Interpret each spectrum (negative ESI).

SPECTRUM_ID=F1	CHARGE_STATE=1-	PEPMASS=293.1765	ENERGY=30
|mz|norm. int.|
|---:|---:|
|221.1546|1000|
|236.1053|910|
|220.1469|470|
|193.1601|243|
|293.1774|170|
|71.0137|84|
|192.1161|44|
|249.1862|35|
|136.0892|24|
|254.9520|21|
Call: [M-H]- of C17H26O4; probably CC(C)(C)C1=CC(O)(CCC(=O)O)C=C(C(C)(C)C)C1=O or a near isomer. Class: Prenol lipids. (p = 0.82). It comes off at 27.2 min.
Ranked candidates for C17H26O4 [M-H]-: 0.46 CC(C)(C)C1=CC(O)(CCC(=O)O)C=C(C(C)(C)C)C1=O; 0.54 something else
Peak formulas, by exact mass: 293.1774: precursor; 236.1053: C13H16O4-•; 221.1546: C14H21O2- loss of C3H4O2; 220.1469: C14H20O2-•; 193.1601: C13H21O-; 71.0137: C3H3O2-

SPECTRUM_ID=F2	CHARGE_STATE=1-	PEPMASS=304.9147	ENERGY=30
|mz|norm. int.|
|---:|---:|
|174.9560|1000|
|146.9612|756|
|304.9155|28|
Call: Reads as inorganic or metal-containing ion. A better scan would help confirm this. (p = 0.78). It comes off at 29.1 min.

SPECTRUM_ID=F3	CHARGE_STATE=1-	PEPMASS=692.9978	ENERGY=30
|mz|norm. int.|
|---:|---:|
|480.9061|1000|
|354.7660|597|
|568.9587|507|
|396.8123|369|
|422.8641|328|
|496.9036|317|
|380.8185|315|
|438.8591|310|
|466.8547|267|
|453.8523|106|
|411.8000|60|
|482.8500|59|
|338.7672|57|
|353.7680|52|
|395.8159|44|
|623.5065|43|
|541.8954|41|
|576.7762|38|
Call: Reads as inorganic or metal-containing ion. (p = 0.80). It comes off at 27.2 min.

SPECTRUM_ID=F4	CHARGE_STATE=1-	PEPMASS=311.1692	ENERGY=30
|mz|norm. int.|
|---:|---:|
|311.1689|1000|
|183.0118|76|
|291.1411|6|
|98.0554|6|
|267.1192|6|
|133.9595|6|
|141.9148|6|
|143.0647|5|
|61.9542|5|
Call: C17H27O3S-; most likely C17H28O3S as [M-H]-. No structure assigned. A better scan would help confirm this. (p = 0.75). It comes off at 27.2 min.
Ranked candidates for C17H28O3S [M-H]-: 0.28 C11-LAS, CCCCCCC(CCCC)c1ccc(S(=O)(=O)O)cc1; 0.12 4-undecan-3-ylbenzenesulfonic acid, CCCCCCCCC(CC)c1ccc(S(=O)(=O)O)cc1; 0.03 4-undecylbenzenesulfonic acid, CCCCCCCCCCCc1ccc(S(=O)(=O)O)cc1; 0.57 something else
Peak formulas, by exact mass: 311.1689: precursor; 183.0118: C8H7O3S-

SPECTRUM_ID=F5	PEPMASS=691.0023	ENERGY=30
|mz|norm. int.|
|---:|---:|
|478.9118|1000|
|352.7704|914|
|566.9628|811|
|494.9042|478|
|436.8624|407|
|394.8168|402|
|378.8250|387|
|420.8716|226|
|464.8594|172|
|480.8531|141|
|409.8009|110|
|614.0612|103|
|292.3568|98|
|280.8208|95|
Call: Reads as inorganic or metal-containing ion. (p = 0.80). It comes off at 27.1 min.

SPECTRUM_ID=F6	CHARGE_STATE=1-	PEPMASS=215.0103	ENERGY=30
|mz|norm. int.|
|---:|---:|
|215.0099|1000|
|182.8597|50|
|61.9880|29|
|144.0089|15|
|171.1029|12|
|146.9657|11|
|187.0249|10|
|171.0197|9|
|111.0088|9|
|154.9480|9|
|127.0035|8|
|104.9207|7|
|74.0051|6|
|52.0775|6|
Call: Reads as inorganic or metal-containing ion. A better scan would help confirm this. (p = 0.78). It comes off at 27.4 min.

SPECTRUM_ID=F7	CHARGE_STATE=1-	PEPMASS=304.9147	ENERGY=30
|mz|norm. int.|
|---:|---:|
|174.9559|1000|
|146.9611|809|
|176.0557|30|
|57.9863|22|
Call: Reads as inorganic or metal-containing ion. (p = 0.65). It comes off at 29.6 min.

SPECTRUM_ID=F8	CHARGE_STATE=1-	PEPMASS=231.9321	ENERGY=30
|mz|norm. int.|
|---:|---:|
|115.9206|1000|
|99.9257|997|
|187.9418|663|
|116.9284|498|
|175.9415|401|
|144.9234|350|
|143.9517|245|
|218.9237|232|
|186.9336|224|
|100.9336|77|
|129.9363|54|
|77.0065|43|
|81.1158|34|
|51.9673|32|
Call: Reads as inorganic or metal-containing ion. (p = 0.80). It comes off at 27.6 min.

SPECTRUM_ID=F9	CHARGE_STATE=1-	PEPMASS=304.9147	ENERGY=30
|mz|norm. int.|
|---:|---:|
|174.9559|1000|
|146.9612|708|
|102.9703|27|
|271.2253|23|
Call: Reads as inorganic or metal-containing ion. (p = 0.65). It comes off at 29.4 min.

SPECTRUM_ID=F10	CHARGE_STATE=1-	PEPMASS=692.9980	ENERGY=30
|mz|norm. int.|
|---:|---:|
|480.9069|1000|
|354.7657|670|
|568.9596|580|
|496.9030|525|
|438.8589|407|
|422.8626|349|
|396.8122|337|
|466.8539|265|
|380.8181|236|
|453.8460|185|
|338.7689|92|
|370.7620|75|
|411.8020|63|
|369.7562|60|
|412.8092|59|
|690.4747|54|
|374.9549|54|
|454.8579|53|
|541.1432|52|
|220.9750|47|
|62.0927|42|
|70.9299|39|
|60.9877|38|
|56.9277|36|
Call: Reads as inorganic or metal-containing ion. (p = 0.80). It comes off at 27.4 min.

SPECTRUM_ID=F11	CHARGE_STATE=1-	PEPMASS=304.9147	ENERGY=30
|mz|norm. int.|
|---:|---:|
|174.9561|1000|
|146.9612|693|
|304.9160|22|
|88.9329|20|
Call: Reads as inorganic or metal-containing ion. (p = 0.65). It comes off at 28.6 min.

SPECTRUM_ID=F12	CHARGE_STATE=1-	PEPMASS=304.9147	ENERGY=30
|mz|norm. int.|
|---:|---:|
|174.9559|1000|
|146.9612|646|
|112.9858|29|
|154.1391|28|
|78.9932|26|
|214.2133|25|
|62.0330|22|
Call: Reads as inorganic or metal-containing ion. A better scan would help confirm this. (p = 0.78). It comes off at 28.4 min.

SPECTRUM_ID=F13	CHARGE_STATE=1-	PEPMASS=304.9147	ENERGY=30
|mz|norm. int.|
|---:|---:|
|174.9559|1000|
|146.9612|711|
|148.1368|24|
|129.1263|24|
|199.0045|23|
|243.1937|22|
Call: Reads as inorganic or metal-containing ion. (p = 0.65). It comes off at 29.3 min.

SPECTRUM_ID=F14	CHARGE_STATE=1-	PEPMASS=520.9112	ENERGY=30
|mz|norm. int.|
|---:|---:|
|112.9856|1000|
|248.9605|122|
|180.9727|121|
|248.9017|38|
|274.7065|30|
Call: Reads as inorganic or metal-containing ion. (p = 0.80). It comes off at 27.6 min.

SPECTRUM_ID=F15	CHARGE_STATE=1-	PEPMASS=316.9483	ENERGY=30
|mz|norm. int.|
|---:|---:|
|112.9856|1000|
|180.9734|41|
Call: Reads as inorganic or metal-containing ion. (p = 0.80). It comes off at 27.4 min.

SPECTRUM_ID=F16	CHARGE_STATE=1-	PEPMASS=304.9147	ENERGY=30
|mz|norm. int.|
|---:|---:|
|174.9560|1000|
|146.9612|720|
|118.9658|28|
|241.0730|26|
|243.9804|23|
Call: Reads as inorganic or metal-containing ion. (p = 0.80). It comes off at 28.7 min.

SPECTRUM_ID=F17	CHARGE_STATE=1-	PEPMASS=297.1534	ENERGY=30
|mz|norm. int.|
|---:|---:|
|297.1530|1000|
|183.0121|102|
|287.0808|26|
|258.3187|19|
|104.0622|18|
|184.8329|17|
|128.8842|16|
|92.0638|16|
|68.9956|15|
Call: C16H25O3S-; most likely C16H26O3S as [M-H]-. No structure assigned. Class: Benzene and substituted derivatives. A better scan would help confirm this. (p = 0.93). It comes off at 27.1 min.
Ranked candidates for C16H26O3S [M-H]-: 0.17 4-decan-3-ylbenzenesulfonic acid, CCCCCCCC(CC)c1ccc(S(=O)(=O)O)cc1; 0.06 4-decan-2-ylbenzenesulfonic acid, CCCCCCCCC(C)c1ccc(S(=O)(=O)O)cc1; 0.04 4-decylbenzenesulfonic acid, CCCCCCCCCCc1ccc(S(=O)(=O)O)cc1; 0.04 4-decan-5-ylbenzenesulfonic acid, CCCCCC(CCCC)c1ccc(S(=O)(=O)O)cc1; 0.03 C10-LAS, CCCCCCC(CCC)c1ccc(S(=O)(=O)O)cc1; 0.66 something else
Peak formulas, by exact mass: 297.1530: precursor; 183.0121: C8H7O3S-; 104.0622: C8H8-•; 92.0638: C7H8-•

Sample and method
Mass spectrometer: Thermo Q Exactive Orbitrap
Preparation in this study: Heart tissue (15 mg) extracted with 90% isopropanol, dried, reconstituted in acetonitrile/isopropanol/water with Splash Lipidomix standards. C18 reversed-phase UHPLC, Q Exactive Orbitrap, data-dependent MS/MS, positive and negative mode in separate runs.
Run type: pooled QC
Method: negative mode
This injection: genotype: CHCHD10 S55L Het; material: Heart; chromatography: Reversed phase; Imtakt Cadenza CD-C18 (150 x 2.1mm, 3um)
Dataset: Effect of high fat diet on heart lipidome in CHCHD10 mutant mice
